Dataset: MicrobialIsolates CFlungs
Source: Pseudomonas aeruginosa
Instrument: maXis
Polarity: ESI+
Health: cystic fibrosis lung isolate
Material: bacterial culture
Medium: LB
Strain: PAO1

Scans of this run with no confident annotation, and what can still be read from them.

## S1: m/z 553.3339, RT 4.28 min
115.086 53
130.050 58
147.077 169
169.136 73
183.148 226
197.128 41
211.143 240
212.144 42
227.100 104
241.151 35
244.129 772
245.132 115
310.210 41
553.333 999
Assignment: Tentatively CC(C)CC(N)C(=O)N1CCCC1C(=O)NC(C(=O)N1CCCC1C(=O)NC(CCC(N)=O)C(=O)O)C(C)C or a related isomer (C26H44N6O7, [M+H]+). Estimated probability 0.54.
Peak assignments: 115.086: C5H11N2O+; 130.050: C5H8NO3+; 147.077: C5H11N2O3+; 183.148: C10H19N2O+; 197.128: C10H17N2O2+; 211.143: C11H19N2O2+; 241.151: C7H21N4O5+; 244.129: C10H18N3O4+; 553.333: C26H45N6O7+ precursor
Candidates for C26H44N6O7 [M+H]+, with the chance of each: CC(C)CC(N)C(=O)N1CCCC1C(=O)NC(C(=O)N1CCCC1C(=O)NC(CCC(N)=O)C(=O)O)C(C)C: 54%; CCC(C)C(N)C(=O)N1CCCC1C(=O)NC(C(=O)N1CCCC1C(=O)NC(CCC(N)=O)C(=O)O)C(C)C (in silico): 7%; none of these: 39%

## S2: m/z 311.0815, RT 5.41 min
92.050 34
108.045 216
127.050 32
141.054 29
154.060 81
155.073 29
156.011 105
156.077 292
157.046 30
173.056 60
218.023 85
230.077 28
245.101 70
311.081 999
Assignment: Likely Sulfadimethoxine, COc1cc(NS(=O)(=O)c2ccc(N)cc2)nc(OC)n1 (C12H14N4O4S, [M+H]+). Class: Benzene and substituted derivatives. Estimated probability 0.78.
Peak assignments: 92.050: C6H6N+ from *c1ccc(N)cc1; 108.045: C6H6NO+; 127.050: C5H7N2O2+; 141.054: C7H9O3+; 154.060: C6H8N3O2+ from *Nc1cc(OC)nc(OC)n1; 156.011: C6H6NO2S+ from *S(=O)(=O)c1ccc(N)cc1; 156.077: C6H10N3O2+ from *Nc1cc(OC)nc(OC)n1; 173.056: C6H9N2O4+; 218.023: C6H8N3O4S+ from *S(=O)(=O)Nc1cc(OC)nc(OC)n1; 245.101: C12H13N4O2+ loss of H2O2S; 311.081: C12H15N4O4S+ precursor
Candidates for C12H14N4O4S [M+H]+, with the chance of each: Sulfadimethoxine, COc1cc(NS(=O)(=O)c2ccc(N)cc2)nc(OC)n1: 78%; sulphamoprine, COc1cc(OC)nc(NS(=O)(=O)c2ccc(N)cc2)n1: 9%; Sulfadoxine, COc1ncnc(NS(=O)(=O)c2ccc(N)cc2)c1OC: 5%; none of these: 8%

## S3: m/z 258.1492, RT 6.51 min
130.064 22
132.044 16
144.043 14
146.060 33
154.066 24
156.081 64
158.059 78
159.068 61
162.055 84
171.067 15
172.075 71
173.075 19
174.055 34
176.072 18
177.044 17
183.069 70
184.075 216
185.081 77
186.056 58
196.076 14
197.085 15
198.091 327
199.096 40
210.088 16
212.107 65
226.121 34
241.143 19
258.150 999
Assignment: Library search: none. Candidate ion formulas, none certain: C16H20NO2+ 0.90. If right, neutral C16H19NO2, [M+H]+. Assuming C16H20NO2+: peaks explained: 226.121 C15H16NO+, 212.107 C14H14NO+, 198.091 C13H12NO+, 196.076 C13H10NO+, 186.056 C11H8NO2+, 184.075 C12H10NO+, 176.072 C10H10NO2+, 174.055 C10H8NO2+, 172.075 C11H10NO+, 162.055 C9H8NO2+, 158.059 C10H8NO+, 156.081 C11H10N+, 154.066 C11H8N+, 146.060 C9H8NO+, 144.043 C9H6NO+, 132.044 C8H6NO+, 130.064 C9H8N+. Losses from the precursor: CH4O to 226.121, C2H6O to 212.107.

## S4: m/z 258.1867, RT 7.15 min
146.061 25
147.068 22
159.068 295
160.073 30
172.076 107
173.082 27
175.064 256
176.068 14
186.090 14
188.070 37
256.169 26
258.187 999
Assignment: Tentatively 2-n-octyl-4-hydroxyquinoline, CCCCCCCCc1cc(=O)c2ccccc2[nH]1 (C17H23NO, [M+H]+). Class: Quinolines and derivatives. Estimated probability 0.63.
Peak assignments: 146.061: C9H8NO+; 172.076: C11H10NO+ loss of C6H14; 186.090: C12H12NO+ loss of C5H12; 258.187: C17H24NO+ precursor
Candidates for C17H23NO [M+H]+, with the chance of each: 2-n-octyl-4-hydroxyquinoline, CCCCCCCCc1cc(=O)c2ccccc2[nH]1: 63%; 2-(6-methylheptyl)-1H-quinolin-4-one, CC(C)CCCCCc1cc(=O)c2ccccc2[nH]1: 5%; 2-(4-methylheptyl)-1H-quinolin-4-one, CCCC(C)CCCc1cc(=O)c2ccccc2[nH]1: 4%; none of these: 28%

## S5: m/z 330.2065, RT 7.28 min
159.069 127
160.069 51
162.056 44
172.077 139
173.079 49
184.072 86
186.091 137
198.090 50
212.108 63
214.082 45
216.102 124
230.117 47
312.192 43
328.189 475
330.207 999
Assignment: C20H28NO3+; most likely C20H27NO3 as [M+H]+. No structure assigned.

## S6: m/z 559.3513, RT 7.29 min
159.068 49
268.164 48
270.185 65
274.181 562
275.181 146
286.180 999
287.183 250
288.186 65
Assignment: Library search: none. Candidate ion formulas, none certain: C28H52N2O7P+ 0.09.

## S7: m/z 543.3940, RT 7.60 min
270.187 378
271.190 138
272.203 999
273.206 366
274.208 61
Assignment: Tentative composition C36H51N2O2+. Estimated probability 0.76.
Peak assignments: 270.187: C18H24NO+; 272.203: C18H26NO+

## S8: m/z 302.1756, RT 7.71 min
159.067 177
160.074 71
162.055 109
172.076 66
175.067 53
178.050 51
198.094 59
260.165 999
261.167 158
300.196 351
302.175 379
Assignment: Tentative composition C18H24NO3+. Estimated probability 0.66.
Peak assignments: 160.074: C10H10NO+; 162.055: C9H8NO2+; 172.076: C11H10NO+; 178.050: C9H8NO3+; 260.165: C16H22NO2+ loss of C2H2O; 302.175: C18H24NO3+ precursor
Candidates for C18H23NO3 [M+H]+, with the chance of each: CCCCCCCc1cc(=O)c2ccccc2n1OC(C)=O (in silico): 12%; 7-(4-oxo-1H-quinolin-2-yl)heptyl acetate, CC(=O)OCCCCCCCc1cc(=O)c2ccccc2[nH]1: 5%; none of these: 83%

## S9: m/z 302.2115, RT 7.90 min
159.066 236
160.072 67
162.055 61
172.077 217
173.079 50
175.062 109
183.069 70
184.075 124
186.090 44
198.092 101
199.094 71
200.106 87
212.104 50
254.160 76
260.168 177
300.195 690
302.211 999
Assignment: C19H28NO2+; most likely C19H27NO2 as [M+H]+. No structure assigned.

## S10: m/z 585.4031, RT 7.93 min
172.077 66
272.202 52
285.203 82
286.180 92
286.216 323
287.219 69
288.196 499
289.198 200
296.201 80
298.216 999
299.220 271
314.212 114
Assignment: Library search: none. Candidate ion formulas, none certain: C31H58N2O6P+ 0.17.

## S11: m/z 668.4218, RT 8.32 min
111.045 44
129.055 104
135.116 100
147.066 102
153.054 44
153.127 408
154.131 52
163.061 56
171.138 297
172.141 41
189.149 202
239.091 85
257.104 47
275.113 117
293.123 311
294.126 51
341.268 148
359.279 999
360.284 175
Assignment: Tentatively Rha-Rha-C10-C10, CCCCCCCC(CC(=O)O)OC(=O)CC(CCCCCCC)OC1OC(C)C(O)C(O)C1OC1OC(C)C(O)C(O)C1O or a related isomer (C32H58O13, [M+NH4]+). Estimated probability 0.51.
Peak assignments: 111.045: C6H7O2+; 129.055: C6H9O3+; 135.116: C10H15+; 147.066: C6H11O4+; 153.054: C8H9O3+; 153.127: C10H17O+; 163.061: C6H11O5+; 171.138: C10H19O2+; 189.149: C10H21O3+; 239.091: C12H15O5+; 275.113: C12H19O7+; 293.123: C12H21O8+; 341.268: C20H37O4+; 359.279: C20H39O5+
Candidates for C32H58O13 [M+NH4]+, with the chance of each: Rha-Rha-C10-C10, CCCCCCCC(CC(=O)O)OC(=O)CC(CCCCCCC)OC1OC(C)C(O)C(O)C1OC1OC(C)C(O)C(O)C1O: 29%; CCCCCCCC(CC(=O)O)OC(=O)CC(CCCCCCC)OC1OC(C)C(O)C(OC2OC(C)C(O)C(O)C2O)C1O: 5%; CCCCCCCC(CC(=O)O)OC(=O)CC(CCCCCCC)OC1(OC2OC(C)C(O)C(O)C2O)COC(C)C(O)C1O: 3%; none of these: 63%

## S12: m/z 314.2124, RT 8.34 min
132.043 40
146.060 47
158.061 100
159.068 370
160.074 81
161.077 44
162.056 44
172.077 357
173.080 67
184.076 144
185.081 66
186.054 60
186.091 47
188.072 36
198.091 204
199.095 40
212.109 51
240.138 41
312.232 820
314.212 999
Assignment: Tentative composition C20H28NO2+. Class: Quinolines and derivatives. Estimated probability 0.89.
Peak assignments: 132.043: C8H6NO+; 146.060: C9H8NO+; 158.061: C10H8NO+; 162.056: C9H8NO2+; 172.077: C11H10NO+; 184.076: C12H10NO+; 186.054: C11H8NO2+; 186.091: C12H12NO+; 188.072: C11H10NO2+; 198.091: C13H12NO+; 212.109: C14H14NO+; 240.138: C16H18NO+ loss of C4H10O; 314.212: C20H28NO2+ precursor

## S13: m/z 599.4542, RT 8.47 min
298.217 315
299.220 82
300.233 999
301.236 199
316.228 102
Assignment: Tentative composition C40H59N2O2+. Estimated probability 0.78.
Peak assignments: 298.217: C20H28NO+; 300.233: C20H30NO+; 316.228: C20H30NO2+

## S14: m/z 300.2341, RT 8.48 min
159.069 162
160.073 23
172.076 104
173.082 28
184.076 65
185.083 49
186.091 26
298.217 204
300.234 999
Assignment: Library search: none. Candidate ion formulas, none certain: C20H30NO+ 0.73. If right, neutral C20H29NO, [M+H]+. Assuming C20H30NO+: fragments: 186.091 C12H12NO+, 172.076 C11H10NO+.

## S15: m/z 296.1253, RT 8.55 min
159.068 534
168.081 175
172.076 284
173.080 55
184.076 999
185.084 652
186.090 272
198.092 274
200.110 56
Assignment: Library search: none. Candidate ion formulas, none certain: C18H18NO3+ 0.16.
